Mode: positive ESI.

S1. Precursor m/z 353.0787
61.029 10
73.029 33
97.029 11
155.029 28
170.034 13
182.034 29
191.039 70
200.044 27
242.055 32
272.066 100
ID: Low-mass fragments fit 97.029 C5H5O2+, 73.029 C3H5O2+, 61.029 C2H5O2+. No formula scored well. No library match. tR 0.2 min.

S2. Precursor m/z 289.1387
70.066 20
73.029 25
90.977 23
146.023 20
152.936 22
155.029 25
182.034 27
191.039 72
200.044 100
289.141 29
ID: Low-mass fragments fit 73.029 C3H5O2+, 70.066 C4H8N+. No formula scored well. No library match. tR 0.2 min.

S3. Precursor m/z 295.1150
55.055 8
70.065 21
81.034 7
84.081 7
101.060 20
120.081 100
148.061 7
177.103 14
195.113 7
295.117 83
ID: Low-mass fragments fit 120.081 C8H10N+, 101.060 C5H9O2+, 84.081 C5H10N+, 81.034 C5H5O+, 70.065 C4H8N+, 55.055 C4H7+. No formula scored well. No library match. tR 0.6 min.

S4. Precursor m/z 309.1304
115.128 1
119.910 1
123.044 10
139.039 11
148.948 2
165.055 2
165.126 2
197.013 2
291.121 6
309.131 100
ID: Precursor loses H2O to 291.121. Low-mass fragments fit 139.039 C7H7O3+, 123.044 C7H7O2+. No formula scored well. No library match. tR 1.7 min.

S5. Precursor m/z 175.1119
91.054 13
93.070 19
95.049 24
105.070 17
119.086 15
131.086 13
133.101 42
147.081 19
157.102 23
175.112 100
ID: Precursor loses H2O to 157.102, C2H4 to 147.081, C2H2O to 133.101. Low-mass fragments fit 157.102 C12H13+, 133.101 C10H13+, 131.086 C10H11+, 119.086 C9H11+, 105.070 C8H9+, 95.049 C6H7O+, 93.070 C7H9+, 91.054 C7H7+. No formula scored well. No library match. tR 2.2 min.

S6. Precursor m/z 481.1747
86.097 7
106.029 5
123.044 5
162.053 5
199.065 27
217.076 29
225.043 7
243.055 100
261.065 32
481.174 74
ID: Low-mass fragments fit 86.097 C5H12N+. Tentative formulas, best first: C21H29N4O7S+ 0.09. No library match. tR 2.4 min.

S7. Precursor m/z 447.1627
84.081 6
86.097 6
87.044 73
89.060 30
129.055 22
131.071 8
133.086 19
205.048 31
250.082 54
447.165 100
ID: Best ion formula, uncertain: C21H28NaO9+. tR 2.5 min.
Assigned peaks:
  447.165 C21H28NaO9+ (precursor)
  250.082 C11H15NaO5+•
  205.048 C9H10NaO4+
  133.086 C6H13O3+
  131.071 C6H11O3+
  129.055 C6H9O3+
  89.060 C4H9O2+
  87.044 C4H7O2+

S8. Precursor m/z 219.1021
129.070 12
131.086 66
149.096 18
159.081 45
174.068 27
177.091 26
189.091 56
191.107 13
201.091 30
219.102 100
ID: Composition C13H15O3+; not identified further. This scan alone may not settle the call. tR 2.7 min.
Assigned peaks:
  219.102 C13H15O3+ (precursor)
  201.091 C13H13O2+
  191.107 C12H15O2+
  189.091 C12H13O2+
  177.091 C11H13O2+
  174.068 C11H10O2+•
  159.081 C11H11O+
  149.096 C10H13O+
  131.086 C10H11+
  129.070 C10H9+

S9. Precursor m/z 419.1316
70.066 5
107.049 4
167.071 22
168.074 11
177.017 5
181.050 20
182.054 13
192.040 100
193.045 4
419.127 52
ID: Low-mass fragments fit 167.071 C9H11O3+. No formula scored well. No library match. tR 2.9 min.

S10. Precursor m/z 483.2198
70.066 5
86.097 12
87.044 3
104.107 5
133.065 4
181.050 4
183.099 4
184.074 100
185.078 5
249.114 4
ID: Low-mass fragments fit 86.097 C5H12N+, 70.066 C4H8N+. No formula scored well. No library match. tR 2.9 min.

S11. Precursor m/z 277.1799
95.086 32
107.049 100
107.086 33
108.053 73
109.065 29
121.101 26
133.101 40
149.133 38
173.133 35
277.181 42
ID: C17H25O3+; most likely C17H24O3 as [M+H]+. No structure assigned. tR 3.4 min.
Assigned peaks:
  277.181 C17H25O3+ (precursor)
  173.133 C13H17+
  149.133 C11H17+
  133.101 C10H13+
  121.101 C9H13+
  109.065 C7H9O+
  107.086 C8H11+
  107.049 C7H7O+
  95.086 C7H11+

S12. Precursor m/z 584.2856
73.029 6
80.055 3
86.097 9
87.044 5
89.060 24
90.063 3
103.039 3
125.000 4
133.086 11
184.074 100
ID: Tentative formulas, best first: C32H42NO9+ 0.61. Under C32H42NO9+: peaks explained: 87.044 C4H7O2+, 86.097 C5H12N+, 73.029 C3H5O2+. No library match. tR 3.7 min.

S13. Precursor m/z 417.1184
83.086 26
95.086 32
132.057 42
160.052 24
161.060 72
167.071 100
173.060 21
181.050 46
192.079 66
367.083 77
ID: [M+H]+ of C21H20O9; a weak lead is Cleomiscosin C, COc1cc(C2Oc3c(OC)cc4ccc(=O)oc4c3OC2CO)cc(OC)c1O or something close to it. tR 3.8 min.
Ranked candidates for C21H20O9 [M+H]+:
  Cleomiscosin C, COc1cc(C2Oc3c(OC)cc4ccc(=O)oc4c3OC2CO)cc(OC)c1O, p=0.22
  Clemiscosin D, COc1cc(C2Oc3c(c(OC)cc4ccc(=O)oc34)OC2CO)cc(OC)c1O, p=0.10
  Aleuritin, COc1cc(C2Oc3c(OC)cc4oc(=O)ccc4c3OC2CO)cc(OC)c1O, p=0.04
  something else, p=0.64
Assigned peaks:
  367.083 C20H15O7+
  192.079 C11H12O3+•
  181.050 C9H9O4+
  173.060 C11H9O2+
  167.071 C9H11O3+
  161.060 C10H9O2+
  160.052 C10H8O2+•
  132.057 C9H8O+•
  95.086 C7H11+
  83.086 C6H11+

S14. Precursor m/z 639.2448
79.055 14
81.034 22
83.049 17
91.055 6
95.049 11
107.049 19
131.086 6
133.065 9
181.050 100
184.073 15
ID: Low-mass fragments fit 131.086 C10H11+, 107.049 C7H7O+, 95.049 C6H7O+, 91.055 C7H7+, 83.049 C5H7O+, 81.034 C5H5O+, 79.055 C6H7+. Tentative formulas, best first: C34H39O12+ 0.45. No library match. tR 3.9 min.

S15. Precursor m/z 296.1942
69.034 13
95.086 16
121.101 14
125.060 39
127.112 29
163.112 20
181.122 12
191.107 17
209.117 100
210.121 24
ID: Low-mass fragments fit 127.112 C8H15O+, 95.086 C7H11+, 69.034 C4H5O+. No formula scored well. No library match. tR 4.0 min.

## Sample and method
Organism: Homo sapiens
MS platform: Q Exactive
Study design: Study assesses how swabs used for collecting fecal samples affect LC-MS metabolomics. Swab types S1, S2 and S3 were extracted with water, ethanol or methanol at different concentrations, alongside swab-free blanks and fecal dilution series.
This injection: swab type: S2; extract: 90% ethanol; method: C18 RP-UHPLC Q Exactive positive; material: feces
Project: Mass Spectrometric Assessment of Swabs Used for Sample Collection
